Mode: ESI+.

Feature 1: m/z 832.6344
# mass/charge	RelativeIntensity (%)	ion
97.1008	7.8	C7H13+
99.1162	2.0
111.1166	5.7	C8H15+
117.0908	15.2	C6H13O2+
131.0702	5.9	C6H11O3+
133.0858	100.0	C6H13O3+
135.1009	2.0
175.0967	2.8
177.1120	27.6	C8H17O4+
221.1385	3.3
Call: Tentatively CCCCCCCCCCCCCCCCOCCOCCOCCOCCOCCOCCOCCOCCOCCOCCOCCOCCOCCO or a related isomer (C42H86O14, [M+NH4]+). Likely class: Organooxygen compounds. Eluted at 573 s.
Candidates for C42H86O14 [M+NH4]+, with the chance of each: 56% CCCCCCCCCCCCCCCCOCCOCCOCCOCCOCCOCCOCCOCCOCCOCCOCCOCCOCCO | 44% none of these

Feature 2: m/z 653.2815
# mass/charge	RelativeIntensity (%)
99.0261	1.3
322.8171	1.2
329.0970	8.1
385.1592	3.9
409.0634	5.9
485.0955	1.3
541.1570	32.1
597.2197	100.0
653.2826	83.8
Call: Precursor loses C4H8 to 597.2197. Ranked ion formulas (unconfirmed): C36H40F3N2O6+ (score 0.52, explains 91%). Top candidate: [M+H]+ of C36H39F3N2O6. If C36H40F3N2O6+: peaks explained: 597.2197 C32H32F3N2O6+, 541.1570 C28H24F3N2O6+, 329.0970 C22H14FO2+. Eluted at 580 s.

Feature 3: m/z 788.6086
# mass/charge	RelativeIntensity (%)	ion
97.1009	8.5	C7H13+
111.1167	6.0	C8H15+
117.0909	13.3	C6H13O2+
125.1326	1.7
131.0703	4.8	C6H11O3+
133.0858	100.0	C6H13O3+
135.1013	1.8
175.0961	3.2
177.1120	25.3	C8H17O4+
221.1384	2.6
Call: Tentatively CCCCCCCCCCCCCCCCOCCOCCOCCOCCOCCOCCOCCOCCOCCOCCOCCOCCO or a related isomer (C40H82O13, [M+NH4]+). Eluted at 581 s.
Candidates for C40H82O13 [M+NH4]+, with the chance of each: 58% CCCCCCCCCCCCCCCCOCCOCCOCCOCCOCCOCCOCCOCCOCCOCCOCCOCCO | 4% CCCCCCCCC(CCCCCC)COCCOCCOCCOCCOCCOCCOCCOCCOCCOCCOCCOCCO | 38% none of these

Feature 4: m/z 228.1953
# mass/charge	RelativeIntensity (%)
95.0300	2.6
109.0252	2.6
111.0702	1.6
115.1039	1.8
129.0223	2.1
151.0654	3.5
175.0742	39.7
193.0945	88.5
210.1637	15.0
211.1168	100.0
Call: Ion formula C13H26NO2+; adduct and structure open. A better scan would help confirm this. Some main peaks are unassigned, so the spectrum may be mixed. Eluted at 584 s.

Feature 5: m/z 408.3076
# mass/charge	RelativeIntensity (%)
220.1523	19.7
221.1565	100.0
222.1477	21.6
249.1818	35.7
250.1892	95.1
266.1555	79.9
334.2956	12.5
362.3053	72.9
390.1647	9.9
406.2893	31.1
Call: Best ion formula, uncertain: C22H43NNaO4+. This ion alone may not settle the call. Eluted at 585 s.

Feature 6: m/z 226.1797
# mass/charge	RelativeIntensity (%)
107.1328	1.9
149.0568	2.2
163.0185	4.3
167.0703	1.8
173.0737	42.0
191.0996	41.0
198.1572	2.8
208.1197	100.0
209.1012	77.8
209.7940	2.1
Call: Ion formula C13H24NO2+; adduct and structure open. A better scan would help confirm this. Some main peaks are unassigned, so the spectrum may be mixed. Eluted at 590 s.

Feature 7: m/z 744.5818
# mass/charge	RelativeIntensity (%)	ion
97.1008	6.7	C7H13+
111.1167	5.6	C8H15+
117.0908	12.5	C6H13O2+
131.0701	4.6	C6H11O3+
133.0858	100.0	C6H13O3+
135.1013	1.9
175.0961	2.3
177.1120	27.1	C8H17O4+
221.1384	2.7
313.3107	1.5
Call: Tentatively CCCCCCCCCCCCCCCCOCCOCCOCCOCCOCCOCCOCCOCCOCCOCCOCCO or a related isomer (C38H78O12, [M+NH4]+). Eluted at 590 s.
Candidates for C38H78O12 [M+NH4]+, with the chance of each: 62% CCCCCCCCCCCCCCCCOCCOCCOCCOCCOCCOCCOCCOCCOCCOCCOCCO | 38% none of these

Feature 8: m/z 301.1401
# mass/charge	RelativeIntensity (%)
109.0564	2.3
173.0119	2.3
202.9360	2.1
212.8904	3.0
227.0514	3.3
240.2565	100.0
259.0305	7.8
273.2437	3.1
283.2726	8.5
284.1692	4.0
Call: Best ion formula, uncertain: C16H22NaO4+. A better scan would help confirm this. Eluted at 592 s.

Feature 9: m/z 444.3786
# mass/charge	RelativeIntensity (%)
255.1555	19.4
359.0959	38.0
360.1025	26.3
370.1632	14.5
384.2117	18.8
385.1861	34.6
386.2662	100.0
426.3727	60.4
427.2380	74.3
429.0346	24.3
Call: Best ion formula, uncertain: C24H50N3O4+. A better scan would help confirm this. Some main peaks are unassigned, so the spectrum may be mixed. Eluted at 595 s.

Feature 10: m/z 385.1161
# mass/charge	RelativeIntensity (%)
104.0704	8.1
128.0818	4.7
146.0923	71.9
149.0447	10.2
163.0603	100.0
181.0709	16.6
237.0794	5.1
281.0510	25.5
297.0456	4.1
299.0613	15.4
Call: By mass alone: 163.0603 C6H11O5+, 149.0447 C5H9O5+, 146.0923 C5H12N3O2+, 104.0704 C4H10NO2+. Possible markers: 163.0603 (hexose oxonium). Eluted at 602 s.

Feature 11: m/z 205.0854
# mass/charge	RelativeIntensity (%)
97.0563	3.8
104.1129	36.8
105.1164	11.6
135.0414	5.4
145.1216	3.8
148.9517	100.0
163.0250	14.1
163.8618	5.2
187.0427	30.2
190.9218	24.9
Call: Best ion formula, uncertain: C12H13O3+. A better scan would help confirm this. Some main peaks are unassigned, so the spectrum may be mixed. Eluted at 603 s.

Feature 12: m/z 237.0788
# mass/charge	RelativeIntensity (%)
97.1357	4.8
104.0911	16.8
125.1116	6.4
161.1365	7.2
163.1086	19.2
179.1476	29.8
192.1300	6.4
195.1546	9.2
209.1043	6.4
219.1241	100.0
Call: Best ion formula, uncertain: C12H14ClN2O+. A better scan would help confirm this. Some main peaks are unassigned, so the spectrum may be mixed. Eluted at 612 s.

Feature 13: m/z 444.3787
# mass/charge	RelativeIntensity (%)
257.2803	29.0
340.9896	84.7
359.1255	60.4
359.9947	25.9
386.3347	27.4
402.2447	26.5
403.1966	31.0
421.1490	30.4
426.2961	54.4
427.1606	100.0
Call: Reads as siloxane background ion. A better scan would help confirm this. Eluted at 615 s.

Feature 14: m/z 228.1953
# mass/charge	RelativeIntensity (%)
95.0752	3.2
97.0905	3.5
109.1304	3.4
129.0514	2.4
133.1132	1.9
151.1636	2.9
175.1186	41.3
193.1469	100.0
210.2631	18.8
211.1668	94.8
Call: Best ion formula, uncertain: C13H26NO2+. A better scan would help confirm this. Eluted at 616 s.

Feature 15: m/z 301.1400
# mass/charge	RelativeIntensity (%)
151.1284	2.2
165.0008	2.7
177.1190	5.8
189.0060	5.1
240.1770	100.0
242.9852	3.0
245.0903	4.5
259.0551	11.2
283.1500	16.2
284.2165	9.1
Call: Ion formula C16H22NaO4+; adduct and structure open. This ion alone may not settle the call. Eluted at 616 s.

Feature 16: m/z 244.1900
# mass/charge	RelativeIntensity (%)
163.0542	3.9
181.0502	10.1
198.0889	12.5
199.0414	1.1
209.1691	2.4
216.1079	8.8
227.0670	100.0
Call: Best ion formula, uncertain: C13H26NO3+. Some main peaks are unassigned, so the spectrum may be mixed. Eluted at 618 s.

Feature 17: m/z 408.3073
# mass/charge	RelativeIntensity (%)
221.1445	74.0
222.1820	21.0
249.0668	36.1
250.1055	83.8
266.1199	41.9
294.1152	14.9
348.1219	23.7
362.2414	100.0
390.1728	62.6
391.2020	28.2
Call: Best ion formula, uncertain: C22H43NNaO4+. A better scan would help confirm this. Some main peaks are unassigned, so the spectrum may be mixed. Eluted at 620 s.

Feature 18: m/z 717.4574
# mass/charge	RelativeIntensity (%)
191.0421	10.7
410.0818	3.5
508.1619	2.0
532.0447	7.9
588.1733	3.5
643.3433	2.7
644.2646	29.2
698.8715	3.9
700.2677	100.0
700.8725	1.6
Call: Best ion formula, uncertain: C42H61N4O6+. A better scan would help confirm this. Some main peaks are unassigned, so the spectrum may be mixed. Eluted at 629 s.

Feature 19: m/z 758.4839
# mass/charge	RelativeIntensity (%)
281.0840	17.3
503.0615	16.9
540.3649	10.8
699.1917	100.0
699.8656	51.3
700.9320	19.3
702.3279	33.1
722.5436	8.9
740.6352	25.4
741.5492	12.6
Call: Best ion formula, uncertain: C44H64N5O6+. This ion alone may not settle the call. Some main peaks are unassigned, so the spectrum may be mixed. Eluted at 629 s.

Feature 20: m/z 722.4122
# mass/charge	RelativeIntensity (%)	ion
213.1415	4.3
532.2768	100.0	C29H39N3NaO5+
533.2770	17.8	C33H38N2NaO3+
Call: Best ion formula, uncertain: C42H57N3NaO6+. Likely class: Benzene and substituted derivatives. Eluted at 631 s.

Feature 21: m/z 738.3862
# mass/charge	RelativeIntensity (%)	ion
418.4692	5.2
547.3699	1.9
548.2664	100.0	C33H39KN3O2+
608.3713	2.1
609.2943	2.3
678.3104	3.4
679.8911	2.5
695.3201	1.9
720.6422	6.6
721.5099	7.7
Call: [M+K]+ of C42H57N3O6; best candidate, uncertain: Antioxidant TH-1790, Cc1cc(C(C)(C)C)c(O)c(C)c1Cn1c(=O)n(Cc2c(C)cc(C(C)(C)C)c(O)c2C)c(=O)n(Cc2c(C)cc(C(C)(C)C)c(O)c2C)c1=O. This ion alone may not settle the call. Eluted at 632 s.

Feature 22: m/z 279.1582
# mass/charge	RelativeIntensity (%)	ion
96.0688	1.2
104.9007	1.2
149.0231	100.0	C8H5O3+
152.9563	1.2
180.9061	1.3
198.1568	1.0
209.8736	1.3
222.0963	1.1
223.2596	1.3
Call: C16H23O4+; most likely C16H22O4 as [M+H]+. No structure assigned. Eluted at 647 s.
Candidates for C16H22O4 [M+H]+, with the chance of each: 20% Diisobutyl phthalate, CC(C)COC(=O)c1ccccc1C(=O)OCC(C)C | 6% Dibutyl phthalate, CCCCOC(=O)c1ccccc1C(=O)OCCCC | 5% Octyl hydrogen phthalate, CCCCCCCCOC(=O)c1ccccc1C(=O)O | 69% none of these

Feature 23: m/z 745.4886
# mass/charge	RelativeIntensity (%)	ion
203.1267	6.7
219.1252	100.0	C13H17NO2+•
660.1843	3.5
671.6873	3.0
672.3506	9.3
689.3328	6.7
726.6944	2.4
727.7117	11.2
728.4070	24.5
745.4972	3.8	C44H65N4O6+ (precursor)
Call: C44H65N4O6+; most likely C44H61N3O6 as [M+NH4]+. No structure assigned. This ion alone may not settle the call. Eluted at 661 s.

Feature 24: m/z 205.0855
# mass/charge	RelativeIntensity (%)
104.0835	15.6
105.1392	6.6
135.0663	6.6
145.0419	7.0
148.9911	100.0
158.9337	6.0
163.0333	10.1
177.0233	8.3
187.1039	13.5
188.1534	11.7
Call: Ion formula C12H13O3+; adduct and structure open. May be an in-source fragment. Some main peaks are unassigned, so the spectrum may be mixed. Eluted at 662 s.

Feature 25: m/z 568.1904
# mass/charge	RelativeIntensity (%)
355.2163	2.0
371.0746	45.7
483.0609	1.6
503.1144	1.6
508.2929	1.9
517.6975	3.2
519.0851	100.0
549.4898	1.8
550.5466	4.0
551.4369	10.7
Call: Reads as siloxane background ion. A better scan would help confirm this. Eluted at 667 s.

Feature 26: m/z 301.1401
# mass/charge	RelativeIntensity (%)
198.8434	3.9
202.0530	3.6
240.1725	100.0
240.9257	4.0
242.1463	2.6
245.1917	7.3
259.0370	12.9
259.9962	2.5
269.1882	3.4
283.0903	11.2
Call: Ion formula C16H22NaO4+; adduct and structure open. This ion alone may not settle the call. Eluted at 668 s.

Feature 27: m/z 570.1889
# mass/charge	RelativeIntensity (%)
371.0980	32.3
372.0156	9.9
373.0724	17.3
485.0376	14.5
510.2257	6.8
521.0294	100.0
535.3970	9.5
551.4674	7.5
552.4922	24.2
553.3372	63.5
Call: Best ion formula, uncertain: C28H32N3O8S+. A better scan would help confirm this. Some main peaks are unassigned, so the spectrum may be mixed. Eluted at 672 s.

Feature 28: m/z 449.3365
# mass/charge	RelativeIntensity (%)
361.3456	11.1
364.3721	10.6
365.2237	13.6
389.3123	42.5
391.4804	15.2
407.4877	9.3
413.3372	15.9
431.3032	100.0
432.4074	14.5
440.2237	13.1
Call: Best ion formula, uncertain: C26H45N2O4+. Eluted at 677 s.

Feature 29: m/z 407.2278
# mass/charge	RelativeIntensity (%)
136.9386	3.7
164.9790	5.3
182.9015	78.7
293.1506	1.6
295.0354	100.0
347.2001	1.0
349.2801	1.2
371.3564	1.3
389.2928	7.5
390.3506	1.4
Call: Ion formula C20H39O4S2+; adduct and structure open. A better scan would help confirm this. Some main peaks are unassigned, so the spectrum may be mixed. Eluted at 683 s.

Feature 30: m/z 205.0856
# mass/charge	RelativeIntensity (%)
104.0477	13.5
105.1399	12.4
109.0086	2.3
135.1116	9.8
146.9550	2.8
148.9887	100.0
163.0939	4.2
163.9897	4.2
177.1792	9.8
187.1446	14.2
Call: Best ion formula, uncertain: C12H13O3+. A better scan would help confirm this. Some main peaks are unassigned, so the spectrum may be mixed. Eluted at 687 s.

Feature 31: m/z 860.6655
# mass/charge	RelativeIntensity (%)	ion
97.1009	8.0	C7H13+
111.1166	4.9	C8H15+
117.0908	13.3	C6H13O2+
125.1324	2.4
131.0702	5.3	C6H11O3+
133.0858	100.0	C6H13O3+
175.0962	4.8	C8H15O4+
177.1120	33.4	C8H17O4+
221.1380	5.5	C10H21O5+
341.3408	3.6
Call: Tentatively CCCCCCCCCCCCCCCCCCOCCOCCOCCOCCOCCOCCOCCOCCOCCOCCOCCOCCOCCO or a related isomer (C44H90O14, [M+NH4]+). Likely class: Organooxygen compounds. Eluted at 689 s.
Candidates for C44H90O14 [M+NH4]+, with the chance of each: 54% CCCCCCCCCCCCCCCCCCOCCOCCOCCOCCOCCOCCOCCOCCOCCOCCOCCOCCOCCO | 46% none of these

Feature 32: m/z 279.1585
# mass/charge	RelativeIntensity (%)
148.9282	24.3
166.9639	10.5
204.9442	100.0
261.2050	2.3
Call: Best ion formula, uncertain: C16H23O4+. Some main peaks are unassigned, so the spectrum may be mixed. Eluted at 692 s.

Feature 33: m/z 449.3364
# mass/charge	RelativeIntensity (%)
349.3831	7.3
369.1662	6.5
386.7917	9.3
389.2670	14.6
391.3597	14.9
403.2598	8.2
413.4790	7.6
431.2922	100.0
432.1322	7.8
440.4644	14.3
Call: Best ion formula, uncertain: C26H45N2O4+. A better scan would help confirm this. Some main peaks are unassigned, so the spectrum may be mixed. Eluted at 697 s.

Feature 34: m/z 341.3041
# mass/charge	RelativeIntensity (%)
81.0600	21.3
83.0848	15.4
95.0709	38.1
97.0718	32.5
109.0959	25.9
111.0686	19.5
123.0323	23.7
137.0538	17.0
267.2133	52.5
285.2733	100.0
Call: Best ion formula, uncertain: C21H41O3+. Some main peaks are unassigned, so the spectrum may be mixed. Eluted at 705 s.

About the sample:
Source: Homo sapiens
Acquired on: LTQ Velos ETD
Clinical group: undiagnosed disease patient or family member
Material: cerebrospinal fluid
Method: lipidomics LC-MS/MS positive mode
Study: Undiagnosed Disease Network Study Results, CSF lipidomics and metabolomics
